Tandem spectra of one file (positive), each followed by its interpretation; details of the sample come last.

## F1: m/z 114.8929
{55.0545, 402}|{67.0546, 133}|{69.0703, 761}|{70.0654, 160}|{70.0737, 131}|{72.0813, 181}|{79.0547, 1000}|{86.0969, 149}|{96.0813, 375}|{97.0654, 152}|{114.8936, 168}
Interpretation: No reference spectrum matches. No confident formula. The spectrum may be mixed. RT = 3.0 min Collision energy 35.

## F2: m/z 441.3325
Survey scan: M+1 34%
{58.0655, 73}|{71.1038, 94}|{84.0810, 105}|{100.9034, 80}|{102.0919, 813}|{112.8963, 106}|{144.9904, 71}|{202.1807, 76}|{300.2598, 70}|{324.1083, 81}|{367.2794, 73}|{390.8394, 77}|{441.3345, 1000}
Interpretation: C24H45N2O5+; most likely C24H44N2O5 as [M+H]+. No structure assigned. A better scan would help confirm this. RT = 3.0 min Collision energy 35.
Peaks:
  58.0655: C3H8N+
  84.0810: C5H10N+
  102.0919: C5H12NO+
  202.1807: C11H24NO2+
  441.3345: precursor

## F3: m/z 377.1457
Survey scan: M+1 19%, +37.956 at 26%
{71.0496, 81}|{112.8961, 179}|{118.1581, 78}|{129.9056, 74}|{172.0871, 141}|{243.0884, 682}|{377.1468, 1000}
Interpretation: Tentatively Riboflavin, Cc1cc2nc3c(=O)[nH]c(=O)nc-3n(CC(O)C(O)C(O)CO)c2cc1C (C17H20N4O6, [M+H]+). Likely class: Pteridines and derivatives. RT = 3.0 min Collision energy 35.
Peaks:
  71.0496: C4H7O+
  172.0871: C10H10N3+
  377.1468: precursor
Ranked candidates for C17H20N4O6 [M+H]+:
  0.63 Riboflavin, Cc1cc2nc3c(=O)[nH]c(=O)nc-3n(CC(O)C(O)C(O)CO)c2cc1C
  0.08 Cc1cc2nc3[nH]c(=O)n(CC(O)C(O)C(O)CO)c(=O)c3nc2cc1C
  0.07 Cc1cc2nc(-c3nnco3)c(=O)n(CC(O)C(O)C(O)CO)c2cc1C
  0.05 Cc1cccc2c1nc1c(=O)n(C)c(=O)nc-1n2CC(O)C(O)C(O)CO
  0.17 not listed

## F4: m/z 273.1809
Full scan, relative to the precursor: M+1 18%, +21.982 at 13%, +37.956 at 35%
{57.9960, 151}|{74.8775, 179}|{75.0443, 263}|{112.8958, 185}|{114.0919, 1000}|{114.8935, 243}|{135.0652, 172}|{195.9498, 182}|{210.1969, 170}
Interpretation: Ion formula probably C13H25N2O4+. RT = 3.0 min Collision energy 35.
Peaks:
  75.0443: C3H7O2+ (C10H18N2O2 lost)
  114.0919: C6H12NO+ (C7H13NO3 lost)
  135.0652: C5H11O4+ (C8H14N2 lost)

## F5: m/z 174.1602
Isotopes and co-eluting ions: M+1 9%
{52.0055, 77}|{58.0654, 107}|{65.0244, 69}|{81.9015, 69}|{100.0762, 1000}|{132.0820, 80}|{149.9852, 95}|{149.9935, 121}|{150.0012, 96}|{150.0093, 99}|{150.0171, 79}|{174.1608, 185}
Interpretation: C8H20N3O+; most likely C8H19N3O as [M+H]+. No structure assigned. RT = 3.0 min Collision energy 35.
Peaks:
  58.0654: C3H8N+ (C5H12N2O lost)
  100.0762: C5H10NO+ (C3H10N2 lost)
  174.1608: precursor
Ranked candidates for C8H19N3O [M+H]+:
  0.17 N-[3-(3-aminopropylamino)propyl]acetamide, CC(=O)NCCCNCCCN
  0.83 not listed

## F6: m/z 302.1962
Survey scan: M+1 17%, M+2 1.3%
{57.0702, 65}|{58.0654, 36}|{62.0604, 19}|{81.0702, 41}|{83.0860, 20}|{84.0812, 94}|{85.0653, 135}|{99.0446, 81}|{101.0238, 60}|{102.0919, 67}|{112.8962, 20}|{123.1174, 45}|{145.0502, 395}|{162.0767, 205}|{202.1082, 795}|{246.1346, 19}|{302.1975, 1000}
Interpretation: Likely CC1(C)CC(O)CC(C)(C)N1CCOC(=O)CCC(=O)O (C15H27NO5, [M+H]+). RT = 3.0 min Collision energy 35.
Peaks:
  57.0702: C4H9+
  58.0654: C3H8N+
  81.0702: C6H9+
  84.0812: C5H10N+ tetrahydropyridinium (piperidine type)
  85.0653: C5H9O+
  99.0446: C5H7O2+
  101.0238: C4H5O3+
  102.0919: C5H12NO+
  123.1174: C9H15+ (C6H13NO5 lost)
  145.0502: C6H9O4+ (C9H19NO lost)
  162.0767: C6H12NO4+ (C9H16O lost)
  202.1082: C9H16NO4+ (C6H12O lost)
  302.1975: precursor
Ranked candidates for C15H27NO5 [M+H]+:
  0.72 CC1(C)CC(O)CC(C)(C)N1CCOC(=O)CCC(=O)O
  0.28 not listed

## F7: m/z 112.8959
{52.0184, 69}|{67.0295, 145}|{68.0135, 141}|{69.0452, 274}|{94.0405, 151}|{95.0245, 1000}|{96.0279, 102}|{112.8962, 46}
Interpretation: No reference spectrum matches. No confident formula. RT = 3.0 min Collision energy 35.

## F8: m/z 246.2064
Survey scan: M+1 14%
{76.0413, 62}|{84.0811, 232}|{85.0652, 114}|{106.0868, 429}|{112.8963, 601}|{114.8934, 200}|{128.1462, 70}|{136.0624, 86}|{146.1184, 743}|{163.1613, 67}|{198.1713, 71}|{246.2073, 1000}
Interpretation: C13H28NO3+; most likely C13H27NO3 as [M+H]+. No structure assigned. A better scan would help confirm this. RT = 3.1 min Collision energy 35.
Peaks:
  84.0811: C5H10N+ (C8H18O3 lost)
  85.0652: C5H9O+ (C8H19NO2 lost)
  106.0868: C4H12NO2+ (C9H16O lost)
  146.1184: C7H16NO2+ (C6H12O lost)
  246.2073: precursor
Ranked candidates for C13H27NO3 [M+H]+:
  0.13 CC1(C)CC(O)CC(C)(C)N1CCOCCO (in silico)
  0.05 CC(C)(O)CON1C(C)(C)CC(O)CC1(C)C
  0.04 CC1(C)CC(O)CC(C)(C)N1C(C)(O)CCO
  0.78 not listed

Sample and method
Source: Vibrio cholerae
Instrument: Thermo Fusion Orbitrap
Run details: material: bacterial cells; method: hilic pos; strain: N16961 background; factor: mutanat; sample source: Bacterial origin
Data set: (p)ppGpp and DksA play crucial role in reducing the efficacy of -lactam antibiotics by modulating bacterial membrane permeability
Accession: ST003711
